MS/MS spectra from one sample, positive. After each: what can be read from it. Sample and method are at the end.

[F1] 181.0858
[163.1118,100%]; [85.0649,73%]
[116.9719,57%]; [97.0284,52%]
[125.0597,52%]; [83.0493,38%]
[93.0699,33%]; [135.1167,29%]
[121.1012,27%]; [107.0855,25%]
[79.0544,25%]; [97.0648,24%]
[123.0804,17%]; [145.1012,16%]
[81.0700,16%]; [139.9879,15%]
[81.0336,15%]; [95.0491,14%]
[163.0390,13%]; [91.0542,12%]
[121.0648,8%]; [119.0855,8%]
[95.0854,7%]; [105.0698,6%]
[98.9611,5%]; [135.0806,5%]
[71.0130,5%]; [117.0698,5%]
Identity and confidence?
Ion formula C10H13O3+; adduct and structure open. Estimated probability 0.99. tR 756 s.
Peak assignments: 71.0130: C3H3O2+ loss of C7H10O | 79.0544: C6H7+ loss of C4H6O3 | 81.0336: C5H5O+ loss of C5H8O2 | 81.0700: C6H9+ loss of C4H4O3 | 83.0493: C5H7O+ loss of C5H6O2 | 85.0649: C5H9O+ loss of C5H4O2 | 91.0542: C7H7+ loss of C3H6O3 | 93.0699: C7H9+ loss of C3H4O3 | 95.0491: C6H7O+ loss of C4H6O2 | 95.0854: C7H11+ loss of C3H2O3 | 97.0284: C5H5O2+ loss of C5H8O | 97.0648: C6H9O+ loss of C4H4O2 | 105.0698: C8H9+ loss of C2H4O3 | 107.0855: C8H11+ loss of C2H2O3 | 117.0698: C9H9+ loss of CH2O2 + H2O | 119.0855: C9H11+ loss of CH2O3 | 121.0648: C8H9O+ loss of C2H4O2 | 123.0804: C8H11O+ loss of C2H2O2 | 125.0597: C7H9O2+ loss of C3H4O | 135.0806: C9H11O+ loss of CH2O2

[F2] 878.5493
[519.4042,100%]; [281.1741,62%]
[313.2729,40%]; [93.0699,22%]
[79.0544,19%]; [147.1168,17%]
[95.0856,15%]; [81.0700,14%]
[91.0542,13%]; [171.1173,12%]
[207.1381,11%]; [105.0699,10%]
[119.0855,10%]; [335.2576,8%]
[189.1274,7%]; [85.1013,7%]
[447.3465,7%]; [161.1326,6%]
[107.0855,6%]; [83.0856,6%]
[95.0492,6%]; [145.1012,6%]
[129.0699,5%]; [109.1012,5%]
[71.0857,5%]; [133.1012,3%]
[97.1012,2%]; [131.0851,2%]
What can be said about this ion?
Ion C44H80NO16+, likely [M+NH4]+ of C44H76O16; structure open. Estimated probability 0.77. tR 861 s.
Peak assignments: 71.0857: C5H11+ | 79.0544: C6H7+ | 81.0700: C6H9+ | 83.0856: C6H11+ | 85.1013: C6H13+ | 91.0542: C7H7+ | 93.0699: C7H9+ | 95.0492: C6H7O+ | 95.0856: C7H11+ | 105.0699: C8H9+ | 107.0855: C8H11+ | 109.1012: C8H13+ | 119.0855: C9H11+ | 129.0699: C10H9+ | 145.1012: C11H13+ | 147.1168: C11H15+ | 161.1326: C12H17+ | 171.1173: C13H15+ | 189.1274: C13H17O+ | 207.1381: C13H19O2+ | 281.1741: C16H25O4+ | 313.2729: C19H37O3+ | 335.2576: C21H35O3+ | 447.3465: C28H47O4+ | 519.4042: C32H55O5+

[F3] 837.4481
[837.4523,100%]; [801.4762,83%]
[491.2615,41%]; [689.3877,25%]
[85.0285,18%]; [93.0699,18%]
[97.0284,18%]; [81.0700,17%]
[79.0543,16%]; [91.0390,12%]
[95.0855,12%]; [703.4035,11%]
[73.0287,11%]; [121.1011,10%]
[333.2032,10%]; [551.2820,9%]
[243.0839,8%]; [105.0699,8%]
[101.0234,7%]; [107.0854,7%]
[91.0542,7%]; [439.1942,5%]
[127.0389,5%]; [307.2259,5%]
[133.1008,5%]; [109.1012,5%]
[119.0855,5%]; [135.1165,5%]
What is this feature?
Low-mass fragments fit 135.1165 C10H15+, 133.1008 C10H13+, 127.0389 C6H7O3+, 121.1011 C9H13+, 119.0855 C9H11+, 109.1012 C8H13+, 107.0854 C8H11+, 105.0699 C8H9+, 101.0234 C4H5O3+, 97.0284 C5H5O2+, 95.0855 C7H11+, 93.0699 C7H9+, 91.0542 C7H7+, 91.0390 C3H7O3+, 85.0285 C4H5O2+, 81.0700 C6H9+, 79.0543 C6H7+, 73.0287 C3H5O2+. tR 809 s.

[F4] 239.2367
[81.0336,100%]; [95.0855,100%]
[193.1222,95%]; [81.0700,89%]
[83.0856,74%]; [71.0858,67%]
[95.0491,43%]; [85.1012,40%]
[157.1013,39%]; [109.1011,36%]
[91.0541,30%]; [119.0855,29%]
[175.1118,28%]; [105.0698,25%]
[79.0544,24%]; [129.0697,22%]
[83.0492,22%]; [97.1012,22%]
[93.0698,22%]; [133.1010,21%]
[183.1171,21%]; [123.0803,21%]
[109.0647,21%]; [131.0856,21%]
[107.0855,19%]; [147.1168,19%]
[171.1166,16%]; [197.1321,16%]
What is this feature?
Ion formula probably C16H31O+. tR 736 s.

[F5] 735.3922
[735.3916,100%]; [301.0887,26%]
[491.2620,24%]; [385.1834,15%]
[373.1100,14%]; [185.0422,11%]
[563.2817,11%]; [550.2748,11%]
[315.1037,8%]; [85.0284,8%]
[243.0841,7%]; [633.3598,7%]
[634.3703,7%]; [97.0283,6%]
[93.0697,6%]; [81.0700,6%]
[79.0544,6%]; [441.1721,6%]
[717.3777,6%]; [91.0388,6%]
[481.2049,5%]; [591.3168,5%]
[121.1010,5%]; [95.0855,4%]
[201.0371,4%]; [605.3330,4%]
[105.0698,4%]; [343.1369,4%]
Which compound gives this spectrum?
Ion C37H60NaO13+, likely [M+Na]+ of C37H60O13; structure open. Estimated probability 0.76. tR 730 s.
Peak assignments: 79.0544: C6H7+ | 81.0700: C6H9+ | 85.0284: C4H5O2+ | 91.0388: C3H7O3+ | 93.0697: C7H9+ | 95.0855: C7H11+ | 97.0283: C5H5O2+ | 105.0698: C8H9+ | 121.1010: C9H13+ | 185.0422: C6H10NaO5+ | 201.0371: C6H10NaO6+ | 243.0841: C9H16NaO6+ | 301.0887: C11H18NaO8+ | 315.1037: C12H20NaO8+ | 343.1369: C14H24NaO8+ | 373.1100: C14H22NaO10+ | 385.1834: C17H30NaO8+ | 441.1721: C19H30NaO10+ | 563.2817: C28H44NaO10+ loss of C9H16O3 | 591.3168: C32H47O10+ loss of C5H13NaO3 | 605.3330: C33H49O10+ loss of C4H11NaO3 | 633.3598: C33H54NaO10+ loss of C4H6O3 | 735.3916: C37H60NaO13+ (precursor)

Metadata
Species: Solanum lycopersicum
MS platform: Q Exactive
Material: Seedling
Time: 3 days post planting
Extract: methanol-water (1:1)
Method: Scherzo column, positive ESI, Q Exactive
Study: Tomato Endophyte Positive Mode
Keywords: Tomato, Endophyte
Accession: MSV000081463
